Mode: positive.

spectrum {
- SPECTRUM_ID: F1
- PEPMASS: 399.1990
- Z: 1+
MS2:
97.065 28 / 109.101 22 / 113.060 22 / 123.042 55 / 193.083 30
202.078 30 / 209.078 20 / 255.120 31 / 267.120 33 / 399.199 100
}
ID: Ion C18H32NaO8+, likely [M+Na]+ of C18H32O8; structure open. Retention 812 s.
Fragment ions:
  97.065 C6H9O+
  109.101 C8H13+
  113.060 C6H9O2+
  123.042 C5H8NaO2+
  193.083 C9H14NaO3+
  209.078 C9H14NaO4+ (C9H18O4 lost)
  255.120 C11H20NaO5+ (C7H12O3 lost)
  267.120 C12H20NaO5+ (C6H12O3 lost)
  399.199 C18H32NaO8+ precursor

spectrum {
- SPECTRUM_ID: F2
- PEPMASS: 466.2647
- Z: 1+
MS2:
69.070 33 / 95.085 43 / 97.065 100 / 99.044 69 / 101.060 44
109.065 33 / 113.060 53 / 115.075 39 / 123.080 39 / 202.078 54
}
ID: Ion C21H40NO10+, likely [M+NH4]+ of C21H36O10; structure open. Retention 795 s.
Fragment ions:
  69.070 C5H9+
  95.085 C7H11+
  97.065 C6H9O+
  99.044 C5H7O2+
  101.060 C5H9O2+
  109.065 C7H9O+
  113.060 C6H9O2+
  115.075 C6H11O2+

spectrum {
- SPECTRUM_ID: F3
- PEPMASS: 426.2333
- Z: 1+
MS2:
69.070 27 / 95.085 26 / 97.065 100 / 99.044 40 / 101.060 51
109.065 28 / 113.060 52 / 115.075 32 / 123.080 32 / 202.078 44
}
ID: Ion C18H36NO10+, likely [M+NH4]+ of C18H32O10; structure open. Retention 803 s.
Fragment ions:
  69.070 C5H9+
  95.085 C7H11+
  97.065 C6H9O+
  99.044 C5H7O2+
  101.060 C5H9O2+
  109.065 C7H9O+
  113.060 C6H9O2+
  115.075 C6H11O2+

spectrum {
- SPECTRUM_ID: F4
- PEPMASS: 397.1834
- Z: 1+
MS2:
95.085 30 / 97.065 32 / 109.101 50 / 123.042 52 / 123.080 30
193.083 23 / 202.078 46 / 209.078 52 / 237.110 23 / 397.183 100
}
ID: Ion C18H30NaO8+, likely [M+Na]+ of C18H30O8; structure open. This ion alone may not settle the call. Retention 790 s.
Fragment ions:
  95.085 C7H11+
  97.065 C6H9O+
  109.101 C8H13+
  123.042 C5H8NaO2+
  193.083 C9H14NaO3+
  209.078 C9H14NaO4+ (C9H16O4 lost)
  237.110 C11H18NaO4+ (C7H12O4 lost)
  397.183 C18H30NaO8+ precursor

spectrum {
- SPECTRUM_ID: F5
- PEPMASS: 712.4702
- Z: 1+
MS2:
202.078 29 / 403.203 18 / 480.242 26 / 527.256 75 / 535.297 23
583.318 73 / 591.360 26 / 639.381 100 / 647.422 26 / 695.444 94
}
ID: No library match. No formula scored well. Losses from the precursor: NH3 to 695.444. Retention 795 s.

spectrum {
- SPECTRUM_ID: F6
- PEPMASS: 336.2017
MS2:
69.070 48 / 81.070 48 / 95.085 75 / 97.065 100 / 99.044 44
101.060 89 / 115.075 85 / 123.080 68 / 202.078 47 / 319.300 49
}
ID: Ion C15H30NO7+, likely [M+NH4]+ of C15H26O7; structure open. Retention 775 s.
Fragment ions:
  69.070 C5H9+
  81.070 C6H9+
  95.085 C7H11+
  97.065 C6H9O+
  99.044 C5H7O2+
  101.060 C5H9O2+
  115.075 C6H11O2+

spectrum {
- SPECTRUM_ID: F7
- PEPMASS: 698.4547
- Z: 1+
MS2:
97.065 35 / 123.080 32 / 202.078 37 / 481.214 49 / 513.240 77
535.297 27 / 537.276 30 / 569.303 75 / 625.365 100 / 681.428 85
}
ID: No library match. No formula scored well. Losses from the precursor: NH3 to 681.428. Small ions: 97.065 C6H9O+. Retention 783 s.

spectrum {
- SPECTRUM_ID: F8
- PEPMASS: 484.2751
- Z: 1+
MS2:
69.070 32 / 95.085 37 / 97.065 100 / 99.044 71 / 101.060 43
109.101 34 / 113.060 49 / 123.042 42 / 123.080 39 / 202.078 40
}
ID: Best ion formula, uncertain: C21H42NO11+. Retention 784 s.
Fragment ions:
  69.070 C5H9+
  95.085 C7H11+
  97.065 C6H9O+
  99.044 C5H7O2+
  101.060 C5H9O2+
  109.101 C8H13+
  113.060 C6H9O2+

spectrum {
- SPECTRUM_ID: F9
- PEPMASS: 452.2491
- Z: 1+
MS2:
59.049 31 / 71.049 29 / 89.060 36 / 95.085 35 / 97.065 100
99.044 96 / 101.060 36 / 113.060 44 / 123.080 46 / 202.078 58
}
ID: Best ion formula, uncertain: C20H38NO10+. This ion alone may not settle the call. Retention 808 s.
Fragment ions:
  59.049 C3H7O+
  71.049 C4H7O+
  89.060 C4H9O2+
  95.085 C7H11+
  97.065 C6H9O+
  99.044 C5H7O2+
  101.060 C5H9O2+
  113.060 C6H9O2+

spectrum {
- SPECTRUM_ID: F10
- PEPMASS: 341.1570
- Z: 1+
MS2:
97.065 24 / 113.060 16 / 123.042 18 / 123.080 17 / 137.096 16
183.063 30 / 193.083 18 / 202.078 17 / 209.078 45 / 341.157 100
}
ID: Ion C15H26NaO7+, likely [M+Na]+ of C15H26O7; structure open. Retention 780 s.
Fragment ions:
  97.065 C6H9O+
  113.060 C6H9O2+
  123.042 C5H8NaO2+
  137.096 C9H13O+
  183.063 C7H12NaO4+ (C8H14O3 lost)
  193.083 C9H14NaO3+ (C6H12O4 lost)
  209.078 C9H14NaO4+ (C6H12O3 lost)
  341.157 C15H26NaO7+ precursor

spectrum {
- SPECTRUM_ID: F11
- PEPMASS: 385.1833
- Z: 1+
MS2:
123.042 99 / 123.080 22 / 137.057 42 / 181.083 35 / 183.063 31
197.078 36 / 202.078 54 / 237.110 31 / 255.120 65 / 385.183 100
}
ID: Best ion formula, uncertain: C17H30NaO8+. Retention 810 s.
Fragment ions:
  123.042 C5H8NaO2+
  137.057 C6H10NaO2+
  181.083 C8H14NaO3+
  183.063 C7H12NaO4+
  197.078 C8H14NaO4+ (C9H16O4 lost)
  237.110 C11H18NaO4+ (C6H12O4 lost)
  255.120 C11H20NaO5+ (C6H10O3 lost)
  385.183 C17H30NaO8+ precursor

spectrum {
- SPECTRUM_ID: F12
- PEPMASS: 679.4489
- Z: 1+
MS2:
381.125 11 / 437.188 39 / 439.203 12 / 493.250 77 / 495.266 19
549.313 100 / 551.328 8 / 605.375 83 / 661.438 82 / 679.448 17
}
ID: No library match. Tentative formulas, best first: C42H64O5P+ (score 0.54, explains 93%); C32H63N4O11+ (score 0.22, explains 93%). Top candidate: [M+H]+ of C42H63O5P. Under C42H64O5P+: main product ions: 661.438 C42H62O4P+, 605.375 C38H54O4P+, 551.328 C34H48O4P+, 549.313 C34H46O4P+, 495.266 C30H40O4P+, 493.250 C30H38O4P+, 439.203 C26H32O4P+, 437.188 C26H30O4P+, 381.125 C22H22O4P+. Losses from the precursor: H2O to 661.438. Retention 809 s.

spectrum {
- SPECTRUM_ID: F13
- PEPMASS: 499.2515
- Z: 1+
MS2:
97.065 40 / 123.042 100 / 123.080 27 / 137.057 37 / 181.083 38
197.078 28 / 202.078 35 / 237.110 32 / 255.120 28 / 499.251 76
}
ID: Ion C23H40NaO10+, likely [M+Na]+ of C23H40O10; structure open. Retention 788 s.
Fragment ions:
  97.065 C6H9O+
  123.042 C5H8NaO2+
  137.057 C6H10NaO2+
  181.083 C8H14NaO3+
  197.078 C8H14NaO4+
  237.110 C11H18NaO4+
  255.120 C11H20NaO5+
  499.251 C23H40NaO10+ precursor

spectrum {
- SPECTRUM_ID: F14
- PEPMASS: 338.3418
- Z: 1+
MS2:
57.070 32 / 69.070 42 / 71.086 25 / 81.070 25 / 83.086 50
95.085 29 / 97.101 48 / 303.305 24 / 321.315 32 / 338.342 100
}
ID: Ion C22H44NO+, likely [M+H]+ of C22H43NO; structure open. Class: Fatty Acyls. Retention 785 s.
Fragment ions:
  57.070 C4H9+
  69.070 C5H9+
  71.086 C5H11+
  81.070 C6H9+
  83.086 C6H11+
  95.085 C7H11+
  97.101 C7H13+
  303.305 C22H39+ (H2O + NH3 lost)
  321.315 C22H41O+ (NH3 lost)
  338.342 C22H44NO+ precursor

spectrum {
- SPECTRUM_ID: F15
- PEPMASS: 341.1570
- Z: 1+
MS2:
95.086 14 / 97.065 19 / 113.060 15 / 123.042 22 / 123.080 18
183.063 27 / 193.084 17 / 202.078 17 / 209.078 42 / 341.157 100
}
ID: Ion C15H26NaO7+, likely [M+Na]+ of C15H26O7; structure open. Retention 800 s.
Fragment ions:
  95.086 C7H11+
  97.065 C6H9O+
  113.060 C6H9O2+
  123.042 C5H8NaO2+
  183.063 C7H12NaO4+ (C8H14O3 lost)
  193.084 C9H14NaO3+ (C6H12O4 lost)
  209.078 C9H14NaO4+ (C6H12O3 lost)
  341.157 C15H26NaO7+ precursor

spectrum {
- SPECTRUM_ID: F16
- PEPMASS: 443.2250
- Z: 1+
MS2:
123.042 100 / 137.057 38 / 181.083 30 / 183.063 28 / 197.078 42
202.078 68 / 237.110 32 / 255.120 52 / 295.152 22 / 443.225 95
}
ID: Ion C20H36NaO9+, likely [M+Na]+ of C20H36O9; structure open. Retention 822 s.
Fragment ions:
  123.042 C5H8NaO2+
  137.057 C6H10NaO2+
  181.083 C8H14NaO3+
  183.063 C7H12NaO4+
  197.078 C8H14NaO4+
  237.110 C11H18NaO4+
  255.120 C11H20NaO5+ (C9H16O4 lost)
  295.152 C14H24NaO5+ (C6H12O4 lost)
  443.225 C20H36NaO9+ precursor

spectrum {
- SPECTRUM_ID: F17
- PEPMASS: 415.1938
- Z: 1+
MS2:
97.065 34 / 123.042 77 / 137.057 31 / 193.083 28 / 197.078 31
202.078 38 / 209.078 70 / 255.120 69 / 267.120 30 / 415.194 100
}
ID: Ion C18H32NaO9+, likely [M+Na]+ of C18H32O9; structure open. Retention 818 s.
Fragment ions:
  97.065 C6H9O+
  123.042 C5H8NaO2+
  137.057 C6H10NaO2+
  193.083 C9H14NaO3+
  197.078 C8H14NaO4+
  209.078 C9H14NaO4+
  255.120 C11H20NaO5+ (C7H12O4 lost)
  267.120 C12H20NaO5+ (C6H12O4 lost)
  415.194 C18H32NaO9+ precursor

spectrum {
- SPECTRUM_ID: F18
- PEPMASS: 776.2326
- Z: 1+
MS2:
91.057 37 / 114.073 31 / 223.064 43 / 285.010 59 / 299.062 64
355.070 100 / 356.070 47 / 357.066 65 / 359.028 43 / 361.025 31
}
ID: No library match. No formula scored well. Retention 774 s.

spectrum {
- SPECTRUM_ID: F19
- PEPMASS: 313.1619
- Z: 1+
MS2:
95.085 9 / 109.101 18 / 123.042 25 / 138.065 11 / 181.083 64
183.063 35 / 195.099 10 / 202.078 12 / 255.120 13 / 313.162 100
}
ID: Ion C14H26NaO6+, likely [M+Na]+ of C14H26O6; structure open. Retention 800 s.
Fragment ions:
  95.085 C7H11+
  109.101 C8H13+
  123.042 C5H8NaO2+ (C9H18O4 lost)
  181.083 C8H14NaO3+ (C6H12O3 lost)
  183.063 C7H12NaO4+ (C7H14O2 lost)
  195.099 C9H16NaO3+ (C5H10O3 lost)
  255.120 C11H20NaO5+ (C3H6O lost)
  313.162 C14H26NaO6+ precursor

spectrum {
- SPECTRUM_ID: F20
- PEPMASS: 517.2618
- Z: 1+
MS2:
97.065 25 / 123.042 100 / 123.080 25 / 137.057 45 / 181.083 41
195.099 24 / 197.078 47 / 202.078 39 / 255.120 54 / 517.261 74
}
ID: Best ion formula, uncertain: C23H42NaO11+. This ion alone may not settle the call. Retention 814 s.
Fragment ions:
  97.065 C6H9O+
  123.042 C5H8NaO2+
  137.057 C6H10NaO2+
  181.083 C8H14NaO3+
  195.099 C9H16NaO3+
  197.078 C8H14NaO4+
  255.120 C11H20NaO5+
  517.261 C23H42NaO11+ precursor

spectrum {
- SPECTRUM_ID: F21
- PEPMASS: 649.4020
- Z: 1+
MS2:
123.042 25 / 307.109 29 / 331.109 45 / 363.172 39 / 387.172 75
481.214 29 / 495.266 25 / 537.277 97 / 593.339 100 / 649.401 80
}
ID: Best ion formula, uncertain: C40H58O5P+. Retention 815 s.
Fragment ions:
  307.109 C16H20O4P+
  331.109 C18H20O4P+
  363.172 C20H28O4P+
  387.172 C22H28O4P+
  481.214 C28H34O5P+ (C12H24 lost)
  495.266 C30H40O4P+ (C10H18O lost)
  537.277 C32H42O5P+ (C8H16 lost)
  593.339 C36H50O5P+ (C4H8 lost)
  649.401 C40H58O5P+ precursor

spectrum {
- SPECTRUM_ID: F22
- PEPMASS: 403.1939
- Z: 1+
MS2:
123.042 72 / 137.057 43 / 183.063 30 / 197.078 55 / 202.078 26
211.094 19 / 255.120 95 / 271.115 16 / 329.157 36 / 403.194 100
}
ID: Best ion formula, uncertain: C17H32NaO9+. Retention 794 s.
Fragment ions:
  123.042 C5H8NaO2+
  137.057 C6H10NaO2+
  183.063 C7H12NaO4+
  197.078 C8H14NaO4+
  211.094 C9H16NaO4+ (C8H16O5 lost)
  255.120 C11H20NaO5+ (C6H12O4 lost)
  271.115 C11H20NaO6+ (C6H12O3 lost)
  329.157 C14H26NaO7+ (C3H6O2 lost)
  403.194 C17H32NaO9+ precursor

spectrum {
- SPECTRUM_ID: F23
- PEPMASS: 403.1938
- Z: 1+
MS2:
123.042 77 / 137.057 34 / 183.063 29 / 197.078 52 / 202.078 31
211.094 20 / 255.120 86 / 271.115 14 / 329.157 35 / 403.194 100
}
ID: Best ion formula, uncertain: C17H32NaO9+. Retention 825 s.
Fragment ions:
  123.042 C5H8NaO2+
  137.057 C6H10NaO2+
  183.063 C7H12NaO4+
  197.078 C8H14NaO4+
  211.094 C9H16NaO4+ (C8H16O5 lost)
  255.120 C11H20NaO5+ (C6H12O4 lost)
  271.115 C11H20NaO6+ (C6H12O3 lost)
  329.157 C14H26NaO7+ (C3H6O2 lost)
  403.194 C17H32NaO9+ precursor

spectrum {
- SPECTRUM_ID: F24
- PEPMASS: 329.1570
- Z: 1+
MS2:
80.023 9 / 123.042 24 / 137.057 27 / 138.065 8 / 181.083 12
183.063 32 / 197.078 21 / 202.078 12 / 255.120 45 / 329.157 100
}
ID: Ion C14H26NaO7+, likely [M+Na]+ of C14H26O7; structure open. Retention 789 s.
Fragment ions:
  123.042 C5H8NaO2+
  137.057 C6H10NaO2+ (C8H16O5 lost)
  181.083 C8H14NaO3+ (C6H12O4 lost)
  183.063 C7H12NaO4+ (C7H14O3 lost)
  197.078 C8H14NaO4+ (C6H12O3 lost)
  255.120 C11H20NaO5+ (C3H6O2 lost)
  329.157 C14H26NaO7+ precursor

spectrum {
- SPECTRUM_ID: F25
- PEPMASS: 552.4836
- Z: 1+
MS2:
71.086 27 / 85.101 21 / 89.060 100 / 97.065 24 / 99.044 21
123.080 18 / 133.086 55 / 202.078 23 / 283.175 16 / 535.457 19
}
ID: [M+NH4]+ of C30H62O7; a weak lead is CCCCCCCCCCCCCCCCCCOCCOCCOCCOCCOCCOCCO or something close to it. Retention 776 s.
Possible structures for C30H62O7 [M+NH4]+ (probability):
  CCCCCCCCCCCCCCCCCCOCCOCCOCCOCCOCCOCCO 0.37
  other 0.63
Fragment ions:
  71.086 C5H11+
  85.101 C6H13+
  97.065 C6H9O+
  99.044 C5H7O2+
  283.175 C12H27O7+
  535.457 C30H63O7+ (NH3 lost)

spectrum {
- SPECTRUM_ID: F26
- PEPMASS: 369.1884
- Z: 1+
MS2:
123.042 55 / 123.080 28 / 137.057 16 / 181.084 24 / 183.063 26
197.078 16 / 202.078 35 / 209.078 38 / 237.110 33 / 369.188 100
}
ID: Ion C17H30NaO7+, likely [M+Na]+ of C17H30O7; structure open. Retention 810 s.
Fragment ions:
  123.042 C5H8NaO2+
  137.057 C6H10NaO2+
  181.084 C8H14NaO3+ (C9H16O4 lost)
  183.063 C7H12NaO4+ (C10H18O3 lost)
  197.078 C8H14NaO4+ (C9H16O3 lost)
  209.078 C9H14NaO4+ (C8H16O3 lost)
  237.110 C11H18NaO4+ (C6H12O3 lost)
  369.188 C17H30NaO7+ precursor

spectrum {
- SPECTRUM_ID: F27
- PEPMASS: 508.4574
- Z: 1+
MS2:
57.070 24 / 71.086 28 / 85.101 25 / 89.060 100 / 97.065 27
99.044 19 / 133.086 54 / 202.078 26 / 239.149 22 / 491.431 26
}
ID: [M+NH4]+ of C28H58O6; a weak lead is 2-[2-[2-[2-(2-octadecoxyethoxy)ethoxy]ethoxy]ethoxy]ethanol, CCCCCCCCCCCCCCCCCCOCCOCCOCCOCCOCCO or something close to it. Retention 777 s.
Possible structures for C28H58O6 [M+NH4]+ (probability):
  2-[2-[2-[2-(2-octadecoxyethoxy)ethoxy]ethoxy]ethoxy]ethanol, CCCCCCCCCCCCCCCCCCOCCOCCOCCOCCOCCO 0.32
  other 0.68
Fragment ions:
  57.070 C4H9+
  71.086 C5H11+
  85.101 C6H13+
  97.065 C6H9O+
  99.044 C5H7O2+
  239.149 C10H23O6+
  491.431 C28H59O6+ (NH3 lost)

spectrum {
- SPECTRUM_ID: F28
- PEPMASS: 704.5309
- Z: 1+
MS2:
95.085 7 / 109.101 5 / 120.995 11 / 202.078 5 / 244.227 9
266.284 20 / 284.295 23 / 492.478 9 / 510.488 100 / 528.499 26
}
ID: [M+H]+ of C38H73NO10; a weak lead is Alpha-Galactouronosylceramide II, CCCCCCCCCCCCCCCC(O)C(COC1OC(C(=O)O)C(O)C(O)C1O)NC(=O)C(O)CCCCCCCCCCCC or something close to it. Class: Sphingolipids. Retention 824 s.
Possible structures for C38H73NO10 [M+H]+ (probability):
  Alpha-Galactouronosylceramide II, CCCCCCCCCCCCCCCC(O)C(COC1OC(C(=O)O)C(O)C(O)C1O)NC(=O)C(O)CCCCCCCCCCCC 0.50
  other 0.50
Fragment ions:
  95.085 C7H11+
  109.101 C8H13+
  244.227 C14H30NO2+
  266.284 C18H36N+
  284.295 C18H38NO+
  492.478 C32H62NO2+
  510.488 C32H64NO3+ (C6H10O7 lost)
  528.499 C32H66NO4+ (C6H8O6 lost)

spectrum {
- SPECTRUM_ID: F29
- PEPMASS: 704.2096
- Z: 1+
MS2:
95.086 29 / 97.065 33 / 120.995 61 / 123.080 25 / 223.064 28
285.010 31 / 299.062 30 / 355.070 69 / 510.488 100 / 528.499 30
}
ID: Likely siloxane background ion. Retention 788 s.

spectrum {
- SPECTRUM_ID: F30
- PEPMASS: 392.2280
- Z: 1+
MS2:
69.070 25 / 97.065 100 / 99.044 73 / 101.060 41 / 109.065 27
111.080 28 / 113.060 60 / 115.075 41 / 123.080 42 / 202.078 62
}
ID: Ion C18H34NO8+, likely [M+NH4]+ of C18H30O8; structure open. Retention 796 s.
Fragment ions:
  69.070 C5H9+
  97.065 C6H9O+
  99.044 C5H7O2+
  101.060 C5H9O2+
  109.065 C7H9O+
  111.080 C7H11O+
  113.060 C6H9O2+
  115.075 C6H11O2+

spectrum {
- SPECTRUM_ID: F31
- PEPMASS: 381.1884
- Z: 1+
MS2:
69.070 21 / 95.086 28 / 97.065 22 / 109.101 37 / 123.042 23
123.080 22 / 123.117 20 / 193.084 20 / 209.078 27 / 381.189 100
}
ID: Ion C18H30NaO7+, likely [M+Na]+ of C18H30O7; structure open. Retention 781 s.
Fragment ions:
  69.070 C5H9+
  95.086 C7H11+
  97.065 C6H9O+
  109.101 C8H13+
  123.042 C5H8NaO2+
  123.117 C9H15+
  193.084 C9H14NaO3+ (C9H16O4 lost)
  209.078 C9H14NaO4+ (C9H16O3 lost)
  381.189 C18H30NaO7+ precursor

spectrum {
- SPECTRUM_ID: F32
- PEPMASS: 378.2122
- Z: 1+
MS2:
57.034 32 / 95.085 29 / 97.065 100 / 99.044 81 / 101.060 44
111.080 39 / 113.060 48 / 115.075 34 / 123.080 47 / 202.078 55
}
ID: Ion C17H32NO8+, likely [M+NH4]+ of C17H28O8; structure open. Retention 809 s.
Possible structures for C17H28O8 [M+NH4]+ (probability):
  C(OCC(COCC1CO1)(COCC1CO1)COCC1CO1)C1CO1 0.13
  other 0.87
Fragment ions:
  57.034 C3H5O+
  95.085 C7H11+
  97.065 C6H9O+
  99.044 C5H7O2+
  101.060 C5H9O2+
  111.080 C7H11O+
  113.060 C6H9O2+
  115.075 C6H11O2+

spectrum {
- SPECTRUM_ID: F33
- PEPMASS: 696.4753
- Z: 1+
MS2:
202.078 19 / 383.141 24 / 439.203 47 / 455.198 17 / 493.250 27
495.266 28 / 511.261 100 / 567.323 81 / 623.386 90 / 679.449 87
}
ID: Best ion formula, uncertain: C42H67NO5P+. Retention 817 s.
Fragment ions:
  383.141 C22H24O4P+
  439.203 C26H32O4P+
  455.198 C26H32O5P+
  495.266 C30H40O4P+
  511.261 C30H40O5P+ (C12H27N lost)
  567.323 C34H48O5P+ (C8H19N lost)
  623.386 C38H56O5P+ (C4H11N lost)
  679.449 C42H64O5P+ (NH3 lost)

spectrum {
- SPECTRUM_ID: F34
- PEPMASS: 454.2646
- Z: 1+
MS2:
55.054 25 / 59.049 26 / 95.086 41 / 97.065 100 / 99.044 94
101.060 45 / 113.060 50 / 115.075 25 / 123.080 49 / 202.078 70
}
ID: Ion C20H40NO10+, likely [M+NH4]+ of C20H36O10; structure open. Retention 781 s.
Fragment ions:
  55.054 C4H7+
  59.049 C3H7O+
  95.086 C7H11+
  97.065 C6H9O+
  99.044 C5H7O2+
  101.060 C5H9O2+
  113.060 C6H9O2+
  115.075 C6H11O2+

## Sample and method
Mass spectrometer: Orbitrap Exploris 120
Preparation in this study: Positive mode LC-MS/MS on an Orbitrap Exploris 120, data-dependent MS2 acquisition.
Method: positive mode, MS2, Orbitrap Exploris 120
Material: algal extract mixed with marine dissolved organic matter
Study: DOM Interlab LCMS Study - Lab 19
Keywords: Marine DOM, Algal Extract, Interlab LCMS Study
Accession: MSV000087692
